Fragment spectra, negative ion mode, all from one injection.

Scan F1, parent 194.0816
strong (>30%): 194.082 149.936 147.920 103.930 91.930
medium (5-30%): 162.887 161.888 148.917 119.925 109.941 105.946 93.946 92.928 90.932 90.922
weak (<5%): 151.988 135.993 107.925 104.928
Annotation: Likely inorganic or metal-containing ion. The spectrum may be mixed. tR 24.9 min. Collision energy 21.5.

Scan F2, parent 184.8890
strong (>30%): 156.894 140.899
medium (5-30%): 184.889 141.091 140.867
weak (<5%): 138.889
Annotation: Mass differences fit CO to 156.894, CO2 to 140.899. tR 24.9 min. Collision energy 21.5.

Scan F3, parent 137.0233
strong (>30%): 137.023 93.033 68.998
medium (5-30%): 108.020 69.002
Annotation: Likely inorganic or metal-containing ion. This scan alone may not settle the call. The spectrum may be mixed. tR 24.9 min. Collision energy 21.5.

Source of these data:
Source: Solanum lycopersicum
Acquired on: Thermo Q Exactive Plus Orbitrap
Run details: treatment: control (no waterlogging); extract: isopropanol/chloroform/methanol lipid extraction; method: C30 reversed phase, negative mode; strain: Moneymaker; material: roots
Title: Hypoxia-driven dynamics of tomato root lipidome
